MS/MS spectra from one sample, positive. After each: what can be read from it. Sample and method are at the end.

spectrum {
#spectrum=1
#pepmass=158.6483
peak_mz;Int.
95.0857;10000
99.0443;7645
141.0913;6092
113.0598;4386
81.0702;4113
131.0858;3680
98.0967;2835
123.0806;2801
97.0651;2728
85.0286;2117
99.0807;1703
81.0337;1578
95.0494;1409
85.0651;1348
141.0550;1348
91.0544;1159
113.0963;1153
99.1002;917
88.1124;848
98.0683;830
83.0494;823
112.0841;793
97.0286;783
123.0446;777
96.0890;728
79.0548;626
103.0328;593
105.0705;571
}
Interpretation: Formula: undetermined. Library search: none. RT = 180 s

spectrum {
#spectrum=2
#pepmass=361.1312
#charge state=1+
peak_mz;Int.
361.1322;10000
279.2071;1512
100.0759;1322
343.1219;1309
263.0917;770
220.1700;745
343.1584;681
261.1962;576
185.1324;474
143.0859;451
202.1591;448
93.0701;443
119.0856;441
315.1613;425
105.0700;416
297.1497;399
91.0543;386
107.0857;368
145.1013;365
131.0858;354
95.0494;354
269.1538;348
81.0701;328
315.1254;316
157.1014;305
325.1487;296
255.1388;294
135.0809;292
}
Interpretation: Losses from the precursor: H2O to 343.1219, CH2O2 to 315.1254. Small ions: 157.1014 C12H13+, 145.1013 C11H13+, 143.0859 C11H11+, 135.0809 C9H11O+, 131.0858 C10H11+, 119.0856 C9H11+, 107.0857 C8H11+, 105.0700 C8H9+, 100.0759 C5H10NO+, 95.0494 C6H7O+, 93.0701 C7H9+, 91.0543 C7H7+, 81.0701 C6H9+. Often a marker: 91.0543 (benzyl or tropylium); isomers are possible. Formula: undetermined. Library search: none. RT = 272 s

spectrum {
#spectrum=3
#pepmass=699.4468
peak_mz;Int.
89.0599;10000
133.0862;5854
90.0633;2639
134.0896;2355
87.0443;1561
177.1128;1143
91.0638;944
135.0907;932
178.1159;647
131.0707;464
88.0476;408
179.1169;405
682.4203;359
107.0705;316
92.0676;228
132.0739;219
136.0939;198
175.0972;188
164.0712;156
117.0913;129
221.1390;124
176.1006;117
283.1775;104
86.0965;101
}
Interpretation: Ion formula probably C29H67N2O16+. This ion alone may not settle the call. RT = 293 s.
Peaks: 87.0443 C4H7O2+; 89.0599 C4H9O2+; 131.0707 C6H11O3+

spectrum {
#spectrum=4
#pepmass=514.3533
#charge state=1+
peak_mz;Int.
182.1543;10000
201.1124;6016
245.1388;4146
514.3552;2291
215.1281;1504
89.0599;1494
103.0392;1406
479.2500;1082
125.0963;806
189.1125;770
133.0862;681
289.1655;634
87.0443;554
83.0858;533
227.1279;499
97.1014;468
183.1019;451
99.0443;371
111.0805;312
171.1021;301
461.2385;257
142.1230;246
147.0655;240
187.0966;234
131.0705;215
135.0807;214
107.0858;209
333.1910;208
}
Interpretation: Candidate ion formulas, none certain: C31H48NO5+, score 0.87. Under C31H48NO5+: fragments: 245.1388 C12H21O5+, 227.1279 C12H19O4+, 215.1281 C11H19O4+, 201.1124 C10H17O4+, 189.1125 C9H17O4+, 183.1019 C10H15O3+, 182.1543 C11H20NO+, 125.0963 C8H13O+, 103.0392 C4H7O3+, 97.1014 C7H13+, 87.0443 C4H7O2+, 83.0858 C6H11+. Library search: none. RT = 361 s

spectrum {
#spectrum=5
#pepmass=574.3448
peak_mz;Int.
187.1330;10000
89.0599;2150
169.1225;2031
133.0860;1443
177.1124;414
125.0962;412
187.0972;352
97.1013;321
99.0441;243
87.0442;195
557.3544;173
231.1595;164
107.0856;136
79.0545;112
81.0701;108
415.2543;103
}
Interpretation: Likely formula C25H48O13 ([M+NH4]+, ion C25H52NO13+). A better scan would help confirm this. RT = 376 s.
Peaks: 89.0599 C4H9O2+; 125.0962 C8H13O+; 169.1225 C10H17O2+; 187.1330 C10H19O3+

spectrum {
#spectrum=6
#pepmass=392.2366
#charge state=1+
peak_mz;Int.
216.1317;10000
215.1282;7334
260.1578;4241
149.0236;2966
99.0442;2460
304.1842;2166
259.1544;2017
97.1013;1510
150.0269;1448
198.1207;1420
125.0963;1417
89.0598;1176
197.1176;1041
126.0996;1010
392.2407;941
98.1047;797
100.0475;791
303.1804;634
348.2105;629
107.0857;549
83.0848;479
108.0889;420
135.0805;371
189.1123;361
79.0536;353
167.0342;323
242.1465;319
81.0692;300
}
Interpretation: Ion formula probably C19H35O8+. The selected precursor is its M+1 isotope peak. RT = 381 s

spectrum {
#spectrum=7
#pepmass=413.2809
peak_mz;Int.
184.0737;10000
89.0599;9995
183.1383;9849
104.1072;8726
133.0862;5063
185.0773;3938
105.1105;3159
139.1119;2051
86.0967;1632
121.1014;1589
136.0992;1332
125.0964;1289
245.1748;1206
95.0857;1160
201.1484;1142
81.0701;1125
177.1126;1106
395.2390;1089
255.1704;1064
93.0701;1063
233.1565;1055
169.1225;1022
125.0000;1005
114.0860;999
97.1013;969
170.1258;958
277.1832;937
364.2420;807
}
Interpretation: Small ions: 169.1225 C10H17O2+, 139.1119 C9H15O+, 125.0964 C8H13O+, 121.1014 C9H13+, 104.1072 C5H14NO+, 97.1013 C7H13+, 95.0857 C7H11+, 93.0701 C7H9+, 89.0599 C4H9O2+, 86.0967 C5H12N+, 81.0701 C6H9+. Often a marker: 104.1072 (choline), 89.0599 (polyethylene glycol unit); isomers are possible. Formula: undetermined. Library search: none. RT = 449 s

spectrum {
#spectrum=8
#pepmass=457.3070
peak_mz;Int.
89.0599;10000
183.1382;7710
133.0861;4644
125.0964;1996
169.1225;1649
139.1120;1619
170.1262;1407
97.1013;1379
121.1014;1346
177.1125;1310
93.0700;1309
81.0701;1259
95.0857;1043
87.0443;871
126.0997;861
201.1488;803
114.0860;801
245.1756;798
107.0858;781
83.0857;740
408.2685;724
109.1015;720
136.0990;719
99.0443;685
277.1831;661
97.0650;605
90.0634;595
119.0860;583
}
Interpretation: Small ions: 169.1225 C10H17O2+, 139.1120 C9H15O+, 125.0964 C8H13O+, 121.1014 C9H13+, 119.0860 C9H11+, 109.1015 C8H13+, 107.0858 C8H11+, 99.0443 C5H7O2+, 97.1013 C7H13+, 97.0650 C6H9O+, 95.0857 C7H11+, 93.0700 C7H9+, 89.0599 C4H9O2+, 87.0443 C4H7O2+, 83.0857 C6H11+, 81.0701 C6H9+. Often a marker: 89.0599 (polyethylene glycol unit); isomers are possible. Formula: undetermined. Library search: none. RT = 454 s

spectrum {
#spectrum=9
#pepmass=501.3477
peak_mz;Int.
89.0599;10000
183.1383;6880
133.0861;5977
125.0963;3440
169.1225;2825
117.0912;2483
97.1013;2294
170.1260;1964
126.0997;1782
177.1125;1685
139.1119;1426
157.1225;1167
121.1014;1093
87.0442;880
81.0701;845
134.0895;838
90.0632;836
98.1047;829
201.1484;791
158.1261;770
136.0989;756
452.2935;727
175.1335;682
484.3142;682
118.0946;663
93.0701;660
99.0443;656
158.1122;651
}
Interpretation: Likely formula C23H46O10 ([M+NH4]+, ion C23H50NO10+). The selected precursor is its M+1 isotope peak. RT = 458 s

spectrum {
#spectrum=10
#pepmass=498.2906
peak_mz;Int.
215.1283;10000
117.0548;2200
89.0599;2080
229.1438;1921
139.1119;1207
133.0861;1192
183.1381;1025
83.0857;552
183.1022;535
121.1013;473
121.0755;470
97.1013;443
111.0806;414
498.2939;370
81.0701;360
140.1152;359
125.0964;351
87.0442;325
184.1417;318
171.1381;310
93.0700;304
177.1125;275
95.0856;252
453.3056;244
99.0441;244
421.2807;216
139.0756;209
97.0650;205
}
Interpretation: Ion formula probably C22H44NO11+. This ion alone may not settle the call. RT = 498 s.
Peaks: 83.0857 C6H11+; 89.0599 C4H9O2+; 97.1013 C7H13+; 111.0806 C7H11O+; 117.0548 C5H9O3+; 121.1013 C9H13+; 139.1119 C9H15O+; 183.1022 C10H15O3+; 183.1381 C11H19O2+; 215.1283 C11H19O4+; 229.1438 C12H21O4+; 498.2939 C22H44NO11+ (precursor)

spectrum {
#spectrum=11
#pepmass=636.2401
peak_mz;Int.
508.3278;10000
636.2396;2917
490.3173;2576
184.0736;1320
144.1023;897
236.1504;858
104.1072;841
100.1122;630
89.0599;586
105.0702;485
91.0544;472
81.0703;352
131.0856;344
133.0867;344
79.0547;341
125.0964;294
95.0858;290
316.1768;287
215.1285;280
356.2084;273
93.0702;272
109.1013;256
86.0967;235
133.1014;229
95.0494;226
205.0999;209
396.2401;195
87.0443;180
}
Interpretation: Small ions: 144.1023 C7H14NO2+, 104.1072 C5H14NO+, 100.1122 C6H14N+, 89.0599 C4H9O2+. Formula: undetermined. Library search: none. RT = 539 s

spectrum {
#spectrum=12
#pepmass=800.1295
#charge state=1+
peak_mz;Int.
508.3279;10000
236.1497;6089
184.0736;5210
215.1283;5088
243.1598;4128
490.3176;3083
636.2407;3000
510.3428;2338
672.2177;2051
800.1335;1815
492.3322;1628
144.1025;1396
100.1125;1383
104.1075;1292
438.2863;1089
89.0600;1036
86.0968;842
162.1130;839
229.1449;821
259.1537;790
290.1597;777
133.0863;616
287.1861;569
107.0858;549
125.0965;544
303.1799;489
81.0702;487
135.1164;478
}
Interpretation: Small ions: 162.1130 C7H16NO3+, 144.1025 C7H14NO2+, 125.0965 C8H13O+, 107.0858 C8H11+, 104.1075 C5H14NO+, 100.1125 C6H14N+, 89.0600 C4H9O2+, 86.0968 C5H12N+. Formula: undetermined. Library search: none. RT = 573 s

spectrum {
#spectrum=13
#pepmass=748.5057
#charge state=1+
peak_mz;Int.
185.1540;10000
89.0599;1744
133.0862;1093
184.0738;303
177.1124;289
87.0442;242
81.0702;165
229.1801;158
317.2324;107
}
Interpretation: [M+NH4]+ of C35H70O15; best candidate, uncertain: CCCCCCCCC(=O)OCCOCCOCCOCCOCCOCCOCCOCCOCCOCCOCCOCCOCCO. RT = 582 s.
Peaks: 89.0599 C4H9O2+; 185.1540 C11H21O2+
Ranked candidates for C35H70O15 [M+NH4]+: CCCCCCCCC(=O)OCCOCCOCCOCCOCCOCCOCCOCCOCCOCCOCCOCCOCCO 0.64; none of these 0.36

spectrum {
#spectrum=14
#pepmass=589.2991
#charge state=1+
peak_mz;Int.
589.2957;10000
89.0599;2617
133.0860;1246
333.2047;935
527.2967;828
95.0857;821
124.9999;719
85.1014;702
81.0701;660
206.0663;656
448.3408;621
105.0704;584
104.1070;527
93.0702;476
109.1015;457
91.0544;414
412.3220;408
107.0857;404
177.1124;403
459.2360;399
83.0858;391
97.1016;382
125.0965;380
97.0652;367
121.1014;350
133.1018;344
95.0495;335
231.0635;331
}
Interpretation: Small ions: 125.0965 C8H13O+, 121.1014 C9H13+, 109.1015 C8H13+, 107.0857 C8H11+, 105.0704 C8H9+, 104.1070 C5H14NO+, 97.1016 C7H13+, 97.0652 C6H9O+, 95.0857 C7H11+, 95.0495 C6H7O+, 93.0702 C7H9+, 91.0544 C7H7+, 89.0599 C4H9O2+, 85.1014 C6H13+, 83.0858 C6H11+, 81.0701 C6H9+. Often a marker: 104.1070 (choline), 91.0544 (benzyl or tropylium), 89.0599 (polyethylene glycol unit); isomers are possible. Formula: undetermined. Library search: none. RT = 597 s

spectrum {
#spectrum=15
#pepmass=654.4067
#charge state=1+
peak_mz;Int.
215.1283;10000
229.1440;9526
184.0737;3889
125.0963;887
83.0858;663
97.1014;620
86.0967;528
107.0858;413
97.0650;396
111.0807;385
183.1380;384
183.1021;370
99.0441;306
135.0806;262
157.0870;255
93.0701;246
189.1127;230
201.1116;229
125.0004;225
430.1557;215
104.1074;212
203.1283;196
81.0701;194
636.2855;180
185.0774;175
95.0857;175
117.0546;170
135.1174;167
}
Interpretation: Small ions: 125.0963 C8H13O+, 97.1014 C7H13+, 86.0967 C5H12N+, 83.0858 C6H11+. Formula: undetermined. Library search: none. RT = 609 s

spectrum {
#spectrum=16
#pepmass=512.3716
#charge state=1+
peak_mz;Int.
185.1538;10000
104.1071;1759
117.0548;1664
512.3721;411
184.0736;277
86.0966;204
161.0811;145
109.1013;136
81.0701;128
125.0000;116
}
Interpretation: Ion formula probably C25H55NO7P+. RT = 611 s.
Peaks: 104.1071 C5H14NO+; 117.0548 C5H9O3+; 185.1538 C11H21O2+; 512.3721 C25H55NO7P+ (precursor)
Ranked candidates for C25H54NO7P [M+H]+: 1-O-(2-methoxyhexadecyl)-glycerol-3-phosphocholine, CCCCCCCCCCCCCCC(COCC(O)COP(=O)([O-])OCC[N+](C)(C)C)OC 0.43; CCCCCCCCCCCCCCCC(C)(O)OCC(O)COP(=O)([O-])OCC[N+](C)(C)C 0.04; none of these 0.53

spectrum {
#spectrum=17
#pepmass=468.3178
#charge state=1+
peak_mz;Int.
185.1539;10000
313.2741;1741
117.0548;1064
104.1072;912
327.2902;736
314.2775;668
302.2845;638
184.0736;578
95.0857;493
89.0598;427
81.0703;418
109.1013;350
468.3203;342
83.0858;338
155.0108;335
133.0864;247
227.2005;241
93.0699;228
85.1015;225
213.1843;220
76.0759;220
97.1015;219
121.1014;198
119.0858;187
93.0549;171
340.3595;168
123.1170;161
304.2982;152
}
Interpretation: Candidate ion formulas, none certain: C22H46NO9+, score 0.57. Under C22H46NO9+: fragment formulas: 327.2902 C20H39O3+, 313.2741 C19H37O3+, 302.2845 C21H36N+, 185.1539 C11H21O2+, 117.0548 C5H9O3+, 95.0857 C7H11+, 89.0598 C4H9O2+, 81.0703 C6H9+. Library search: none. RT = 616 s

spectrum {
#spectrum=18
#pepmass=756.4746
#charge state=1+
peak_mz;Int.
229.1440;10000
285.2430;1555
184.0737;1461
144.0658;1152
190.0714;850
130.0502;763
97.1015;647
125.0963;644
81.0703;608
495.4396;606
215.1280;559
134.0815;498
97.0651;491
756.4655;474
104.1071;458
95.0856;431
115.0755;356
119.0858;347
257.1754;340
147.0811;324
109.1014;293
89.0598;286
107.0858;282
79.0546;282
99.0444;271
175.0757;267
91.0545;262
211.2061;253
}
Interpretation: Candidate ion formulas, none certain: C36H70NO15+, score 0.59. The first would be C36H66O15 as [M+NH4]+. Under C36H70NO15+: main product ions: 285.2430 C17H33O3+, 229.1440 C12H21O4+, 215.1280 C11H19O4+, 190.0714 C7H12NO5+, 125.0963 C8H13O+, 97.1015 C7H13+, 97.0651 C6H9O+, 95.0856 C7H11+, 81.0703 C6H9+. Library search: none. RT = 617 s

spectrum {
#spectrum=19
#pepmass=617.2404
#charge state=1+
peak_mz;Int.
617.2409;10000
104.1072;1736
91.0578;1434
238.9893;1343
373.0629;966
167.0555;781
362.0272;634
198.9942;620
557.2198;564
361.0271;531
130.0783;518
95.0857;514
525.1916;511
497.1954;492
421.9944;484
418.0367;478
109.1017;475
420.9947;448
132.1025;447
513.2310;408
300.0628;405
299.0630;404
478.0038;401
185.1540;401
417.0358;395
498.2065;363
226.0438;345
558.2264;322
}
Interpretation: Losses from the precursor: C2H4O2 to 557.2198. Small ions: 132.1025 C6H14NO2+, 109.1017 C8H13+, 104.1072 C5H14NO+, 95.0857 C7H11+. Often a marker: 104.1072 (choline); isomers are possible. Formula: undetermined. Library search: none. RT = 691 s

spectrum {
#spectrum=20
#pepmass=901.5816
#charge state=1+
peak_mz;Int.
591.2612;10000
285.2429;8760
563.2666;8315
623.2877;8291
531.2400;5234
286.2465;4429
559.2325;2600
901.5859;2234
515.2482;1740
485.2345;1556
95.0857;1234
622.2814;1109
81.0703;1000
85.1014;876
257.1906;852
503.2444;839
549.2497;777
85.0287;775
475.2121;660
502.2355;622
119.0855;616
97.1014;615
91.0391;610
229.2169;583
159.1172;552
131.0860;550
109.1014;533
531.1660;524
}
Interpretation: Likely formula C56H76N4O6 ([M+H]+, ion C56H77N4O6+). A better scan would help confirm this. RT = 704 s.
Peaks: 81.0703 C6H9+; 85.0287 C4H5O2+; 85.1014 C6H13+; 91.0391 C3H7O3+; 95.0857 C7H11+; 97.1014 C7H13+; 109.1014 C8H13+; 119.0855 C9H11+; 131.0860 C10H11+; 159.1172 C12H15+; 229.2169 C14H29O2+; 257.1906 C18H25O+; 285.2429 C17H33O3+; 475.2121 C29H31O6+; 502.2355 C29H32N3O5+; 531.2400 C33H31N4O3+; 549.2497 C33H33N4O4+; 563.2666 C34H35N4O4+; 591.2612 C35H35N4O5+; 622.2814 C36H38N4O6+•; 623.2877 C36H39N4O6+; 901.5859 C56H77N4O6+ (precursor)

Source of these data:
Source given for the study: environmental samples
Mass spectrometer: Q Exactive
Sample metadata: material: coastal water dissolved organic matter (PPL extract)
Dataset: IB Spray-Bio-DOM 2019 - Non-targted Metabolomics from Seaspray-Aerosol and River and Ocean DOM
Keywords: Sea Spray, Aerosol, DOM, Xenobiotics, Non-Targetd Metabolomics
